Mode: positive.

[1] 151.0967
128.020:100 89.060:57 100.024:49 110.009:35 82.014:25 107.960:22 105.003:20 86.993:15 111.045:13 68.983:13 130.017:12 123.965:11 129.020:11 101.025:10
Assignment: C6H15O4+; most likely C6H14O4 as [M+H]+. No structure assigned. Some main peaks are unassigned, so the spectrum may be mixed. tR 3 s.

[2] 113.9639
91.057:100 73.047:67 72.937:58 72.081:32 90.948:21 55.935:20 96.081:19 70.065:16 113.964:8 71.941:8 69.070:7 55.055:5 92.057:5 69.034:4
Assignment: Likely iron adduct ion: FeC2H4NO+. A better scan would help confirm this. tR 4 s.

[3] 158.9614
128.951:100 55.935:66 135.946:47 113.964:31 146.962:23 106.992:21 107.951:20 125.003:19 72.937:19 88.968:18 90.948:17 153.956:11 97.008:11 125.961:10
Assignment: Likely inorganic or metal-containing ion. tR 4 s.

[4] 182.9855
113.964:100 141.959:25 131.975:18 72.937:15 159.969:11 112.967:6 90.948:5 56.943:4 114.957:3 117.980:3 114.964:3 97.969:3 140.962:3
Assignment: Likely inorganic or metal-containing ion. tR 4 s.

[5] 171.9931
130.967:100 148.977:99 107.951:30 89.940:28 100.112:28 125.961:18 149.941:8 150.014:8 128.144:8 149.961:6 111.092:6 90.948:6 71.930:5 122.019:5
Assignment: Likely inorganic or metal-containing ion. tR 5 s.

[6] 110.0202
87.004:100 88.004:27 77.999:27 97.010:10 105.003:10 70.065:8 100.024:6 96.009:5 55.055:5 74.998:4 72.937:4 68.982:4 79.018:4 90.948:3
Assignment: Likely magnesium adduct ion: MgC2H4N3O+. tR 7 s.

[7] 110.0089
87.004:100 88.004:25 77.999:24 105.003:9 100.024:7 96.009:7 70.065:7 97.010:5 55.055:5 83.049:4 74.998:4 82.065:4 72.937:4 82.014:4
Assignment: Likely magnesium adduct ion: MgC3H4NO2+. tR 8 s.

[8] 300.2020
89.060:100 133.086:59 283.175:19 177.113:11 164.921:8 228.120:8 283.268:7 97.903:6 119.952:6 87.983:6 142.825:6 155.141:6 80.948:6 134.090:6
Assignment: Likely Hexaethylene glycol, OCCOCCOCCOCCOCCOCCO (C12H26O7, [M+NH4]+). Class: Organooxygen compounds. A better scan would help confirm this. tR 8 s.
Peak assignments: 89.060 = C4H9O2+ (piece *CCOCCO); 133.086 = C6H13O3+ (piece *CCOCCOCCO); 283.175 = C12H27O7+ (loss of NH3)
Chance of each structure for C12H26O7 [M+NH4]+: Hexaethylene glycol, OCCOCCOCCOCCOCCOCCO (90%); not listed (10%)

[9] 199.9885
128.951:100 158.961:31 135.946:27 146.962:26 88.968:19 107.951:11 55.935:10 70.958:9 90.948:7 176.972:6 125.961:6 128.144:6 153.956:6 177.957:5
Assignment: Likely inorganic or metal-containing ion. tR 8 s.

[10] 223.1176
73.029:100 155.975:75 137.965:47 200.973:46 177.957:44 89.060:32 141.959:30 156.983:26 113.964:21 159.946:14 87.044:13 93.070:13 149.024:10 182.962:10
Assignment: Likely 2-[2-[2-(2-hydroxyethoxy)ethoxy]ethoxy]ethyl formate, O=COCCOCCOCCOCCO (C9H18O6, [M+H]+). Some main peaks are unassigned, so the spectrum may be mixed. tR 9 s.

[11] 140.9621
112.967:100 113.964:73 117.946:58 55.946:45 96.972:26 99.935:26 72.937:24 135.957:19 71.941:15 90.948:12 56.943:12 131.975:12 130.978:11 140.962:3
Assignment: Likely inorganic or metal-containing ion. tR 12 s.

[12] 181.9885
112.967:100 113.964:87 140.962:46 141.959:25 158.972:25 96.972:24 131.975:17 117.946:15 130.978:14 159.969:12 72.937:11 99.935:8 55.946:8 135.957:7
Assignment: Likely inorganic or metal-containing ion. tR 12 s.

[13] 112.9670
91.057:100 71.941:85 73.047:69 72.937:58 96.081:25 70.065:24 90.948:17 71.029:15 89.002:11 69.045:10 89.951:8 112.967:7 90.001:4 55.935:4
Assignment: Not annotated. tR 12 s.

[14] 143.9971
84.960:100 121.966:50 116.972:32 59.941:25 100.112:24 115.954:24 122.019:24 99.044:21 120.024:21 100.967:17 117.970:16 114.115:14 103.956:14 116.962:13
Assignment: Likely inorganic or metal-containing ion. tR 12 s.

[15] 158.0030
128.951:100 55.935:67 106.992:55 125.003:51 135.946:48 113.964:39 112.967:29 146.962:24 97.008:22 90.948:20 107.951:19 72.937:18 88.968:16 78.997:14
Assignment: Likely inorganic or metal-containing ion. tR 12 s.

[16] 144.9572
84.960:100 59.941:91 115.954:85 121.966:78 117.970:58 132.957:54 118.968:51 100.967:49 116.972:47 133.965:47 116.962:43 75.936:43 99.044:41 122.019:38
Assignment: Likely inorganic or metal-containing ion. tR 13 s.

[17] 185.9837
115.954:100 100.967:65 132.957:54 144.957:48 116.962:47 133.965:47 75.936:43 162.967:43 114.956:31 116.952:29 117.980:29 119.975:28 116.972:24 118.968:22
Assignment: Likely inorganic or metal-containing ion. tR 13 s.

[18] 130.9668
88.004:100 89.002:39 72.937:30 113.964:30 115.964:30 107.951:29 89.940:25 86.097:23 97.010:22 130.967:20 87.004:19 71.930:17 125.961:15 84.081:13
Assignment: Likely iron adduct ion: FeC2H5NO2+. A better scan would help confirm this. tR 14 s.

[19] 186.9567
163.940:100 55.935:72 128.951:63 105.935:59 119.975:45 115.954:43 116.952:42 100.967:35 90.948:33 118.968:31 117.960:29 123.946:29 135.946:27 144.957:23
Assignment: Likely inorganic or metal-containing ion. tR 15 s.

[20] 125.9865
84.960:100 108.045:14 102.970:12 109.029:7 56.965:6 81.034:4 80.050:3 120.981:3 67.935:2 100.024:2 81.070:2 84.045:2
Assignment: Likely calcium adduct ion: CaC3H4NO2+. tR 15 s.

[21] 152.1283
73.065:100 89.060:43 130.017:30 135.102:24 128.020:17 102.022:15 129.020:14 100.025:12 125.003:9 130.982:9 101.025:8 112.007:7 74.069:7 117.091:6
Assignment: Tentatively 2-(2-Ethoxyethoxy)ethanol, CCOCCOCCO (C6H14O3, [M+NH4]+). Class: Organooxygen compounds. tR 16 s.
Peak assignments: 73.065 = C4H9O+ (loss of C2H9NO2); 89.060 = C4H9O2+ (loss of C2H9NO); 117.091 = C6H13O2+ (loss of H2O + NH3); 135.102 = C6H15O3+ (loss of NH3)
Chance of each structure for C6H14O3 [M+NH4]+: 2-(2-Ethoxyethoxy)ethanol, CCOCCOCCO (67%); not listed (33%)

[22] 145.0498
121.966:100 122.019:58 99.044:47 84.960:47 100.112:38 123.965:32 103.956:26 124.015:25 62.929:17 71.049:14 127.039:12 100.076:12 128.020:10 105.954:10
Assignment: The ion is C6H9O4+. Some main peaks are unassigned, so the spectrum may be mixed. tR 18 s.

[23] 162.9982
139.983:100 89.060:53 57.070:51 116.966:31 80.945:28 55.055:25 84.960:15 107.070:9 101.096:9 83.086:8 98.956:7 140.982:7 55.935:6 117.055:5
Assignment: Likely inorganic or metal-containing ion. tR 20 s.

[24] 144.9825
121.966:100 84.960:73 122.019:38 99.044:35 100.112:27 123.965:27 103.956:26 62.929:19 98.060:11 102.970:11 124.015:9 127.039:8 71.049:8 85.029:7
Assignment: Likely inorganic or metal-containing ion. A better scan would help confirm this. tR 24 s.

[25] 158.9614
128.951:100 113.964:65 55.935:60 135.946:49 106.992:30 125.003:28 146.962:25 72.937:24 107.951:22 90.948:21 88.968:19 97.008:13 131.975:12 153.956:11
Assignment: Likely inorganic or metal-containing ion. tR 24 s.

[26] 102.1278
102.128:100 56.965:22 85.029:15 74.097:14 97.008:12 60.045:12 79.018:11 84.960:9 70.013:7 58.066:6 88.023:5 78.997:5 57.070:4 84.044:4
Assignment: C6H16N+; most likely C6H15N as [M+H]+. No structure assigned. tR 28 s.

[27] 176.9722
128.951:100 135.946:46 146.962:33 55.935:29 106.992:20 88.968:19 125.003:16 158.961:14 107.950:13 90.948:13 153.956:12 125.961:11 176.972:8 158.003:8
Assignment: Likely inorganic or metal-containing ion. tR 28 s.

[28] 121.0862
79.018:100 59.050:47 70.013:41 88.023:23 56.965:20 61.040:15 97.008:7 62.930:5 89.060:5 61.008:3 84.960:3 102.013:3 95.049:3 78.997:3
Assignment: The ion is C5H13O3+. A better scan would help confirm this. Some main peaks are unassigned, so the spectrum may be mixed. tR 29 s.

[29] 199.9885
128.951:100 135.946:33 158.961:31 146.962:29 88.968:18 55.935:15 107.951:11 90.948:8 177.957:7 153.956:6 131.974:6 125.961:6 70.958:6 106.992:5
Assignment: Likely inorganic or metal-containing ion. tR 29 s.

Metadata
Instrument: Q Exactive
Study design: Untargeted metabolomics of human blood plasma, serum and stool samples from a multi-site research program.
Run type: blank
Data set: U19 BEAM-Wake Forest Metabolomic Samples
